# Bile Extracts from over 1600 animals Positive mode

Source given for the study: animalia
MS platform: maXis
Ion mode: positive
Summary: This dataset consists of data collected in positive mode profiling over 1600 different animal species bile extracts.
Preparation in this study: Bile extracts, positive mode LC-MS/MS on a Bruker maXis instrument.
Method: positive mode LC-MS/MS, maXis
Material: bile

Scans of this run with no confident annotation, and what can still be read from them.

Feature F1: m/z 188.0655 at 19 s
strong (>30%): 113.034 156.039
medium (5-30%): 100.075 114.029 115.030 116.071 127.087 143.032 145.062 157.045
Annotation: Neutral losses: CH4O to 156.039, C2H5NO2 to 113.034. Assigned ions: 156.039 C5H6N3O3+, 116.071 C5H10NO2+, 114.029 C3H4N3O2+, 113.034 C4H5N2O2+, 100.075 C5H10NO+. Best ion formula, uncertain: C6H10N3O4+. (p = 0.84).
Candidates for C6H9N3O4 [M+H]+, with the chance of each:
0.11 Hydroxymetronidazole, O=[N+]([O-])c1cnc(CO)n1CCO
0.89 other

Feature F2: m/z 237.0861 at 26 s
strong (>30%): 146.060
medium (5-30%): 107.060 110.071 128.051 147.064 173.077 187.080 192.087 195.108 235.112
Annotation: Peaks explained: 146.060 C9H8NO+, 107.060 C6H7N2+. Best ion formula, uncertain: C11H13N2O4+. (p = 0.77)

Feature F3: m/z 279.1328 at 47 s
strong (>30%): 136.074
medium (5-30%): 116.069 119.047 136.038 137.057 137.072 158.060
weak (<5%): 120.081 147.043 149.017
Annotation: Likely tyrosyl-proline, NC(Cc1ccc(O)cc1)C(=O)N1CCCC1C(=O)O or a close isomer (C14H18N2O4, [M+H]+). Likely class: Carboxylic acids and derivatives. This scan alone may not settle the call. (p = 0.85).
Candidates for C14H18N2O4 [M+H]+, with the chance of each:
0.85 tyrosyl-proline, NC(Cc1ccc(O)cc1)C(=O)N1CCCC1C(=O)O
0.15 other

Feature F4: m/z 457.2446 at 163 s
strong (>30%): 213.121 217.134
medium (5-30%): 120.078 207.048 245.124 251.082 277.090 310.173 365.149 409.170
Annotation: C24H33N4O5+; most likely C24H32N4O5 as [M+H]+. No structure assigned. This scan alone may not settle the call. (p = 0.76).
Candidates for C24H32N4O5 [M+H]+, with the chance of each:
0.16 NC(Cc1ccccc1)C(=O)N1CCCC1C(=O)N1CCCC1C(=O)N1CCCC1C(=O)O (in silico)
0.84 other

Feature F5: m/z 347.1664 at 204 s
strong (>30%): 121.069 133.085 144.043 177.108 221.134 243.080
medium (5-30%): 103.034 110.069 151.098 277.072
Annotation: Best ion formula, uncertain: C16H27O8+. This scan alone may not settle the call. Some main peaks are unassigned, so the spectrum may be mixed.

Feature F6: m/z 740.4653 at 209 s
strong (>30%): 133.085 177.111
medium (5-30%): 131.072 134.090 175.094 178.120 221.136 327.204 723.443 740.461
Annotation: Fragment formulas: 221.136 C10H21O5+, 178.120 C11H16NO+, 177.111 C8H17O4+, 133.085 C6H13O3+. Likely HO-PEG16-OH, OCCOCCOCCOCCOCCOCCOCCOCCOCCOCCOCCOCCOCCOCCOCCOCCO or a close isomer (C32H66O17, [M+NH4]+). (p = 0.72).
Candidates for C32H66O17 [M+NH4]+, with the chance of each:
0.39 HO-PEG16-OH, OCCOCCOCCOCCOCCOCCOCCOCCOCCOCCOCCOCCOCCOCCOCCOCCO
0.61 other

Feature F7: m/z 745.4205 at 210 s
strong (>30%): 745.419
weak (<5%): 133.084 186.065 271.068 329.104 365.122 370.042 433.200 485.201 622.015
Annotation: [M+Na]+ of C32H66O17; a weak lead is HO-PEG16-OH, OCCOCCOCCOCCOCCOCCOCCOCCOCCOCCOCCOCCOCCOCCOCCOCCO or something close to it. This ion alone may not settle the call. (p = 0.69)

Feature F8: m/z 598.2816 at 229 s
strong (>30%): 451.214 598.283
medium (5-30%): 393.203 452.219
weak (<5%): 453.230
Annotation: Best ion formula, uncertain: C28H41N5NaO8+. (p = 0.50)

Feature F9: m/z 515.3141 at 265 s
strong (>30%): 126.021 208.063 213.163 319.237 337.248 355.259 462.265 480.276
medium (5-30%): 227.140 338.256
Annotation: Neutral losses: H2O + NH3 to 480.276. Peaks explained: 462.265 C26H40NO4S+, 126.021 C2H8NO3S+. Best ion formula, uncertain: C26H47N2O6S+. Likely class: Steroids and steroid derivatives. (p = 0.79)

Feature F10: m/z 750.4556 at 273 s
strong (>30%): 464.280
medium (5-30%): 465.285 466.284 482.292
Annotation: Tentative formulas, best first: C37H69NO12P+ 0.18. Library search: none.

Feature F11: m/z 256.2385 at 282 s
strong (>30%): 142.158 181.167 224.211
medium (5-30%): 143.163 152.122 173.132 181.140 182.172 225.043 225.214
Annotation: Neutral losses: CH4O to 224.211. Low-mass fragments fit 142.158 C9H20N+. Tentative formulas, best first: C14H30N3O+ 0.08. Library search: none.

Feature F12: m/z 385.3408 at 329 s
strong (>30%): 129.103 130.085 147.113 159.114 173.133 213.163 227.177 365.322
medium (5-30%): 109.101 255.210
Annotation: Best ion formula, uncertain: C22H45N2O3+. This scan alone may not settle the call.

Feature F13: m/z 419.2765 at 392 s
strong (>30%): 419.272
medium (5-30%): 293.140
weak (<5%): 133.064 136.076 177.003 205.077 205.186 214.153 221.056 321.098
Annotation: Best ion formula, uncertain: C23H40NaO5+. This ion alone may not settle the call.

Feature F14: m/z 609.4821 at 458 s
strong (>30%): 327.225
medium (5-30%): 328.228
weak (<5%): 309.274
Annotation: Tentative formulas, best first: C33H70O7P+ 0.21; C35H65N2O6+ 0.10. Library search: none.

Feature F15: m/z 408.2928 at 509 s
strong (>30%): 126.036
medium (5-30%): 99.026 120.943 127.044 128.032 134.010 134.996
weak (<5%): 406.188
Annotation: C24H42NO2S+; most likely C24H41NO2S as [M+H]+. No structure assigned. This scan alone may not settle the call. (p = 0.75)

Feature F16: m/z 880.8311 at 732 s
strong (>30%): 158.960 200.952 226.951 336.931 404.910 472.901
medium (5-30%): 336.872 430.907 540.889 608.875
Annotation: Reads as salt cluster ion (C10H15O26PNa13+). (p = 0.81)
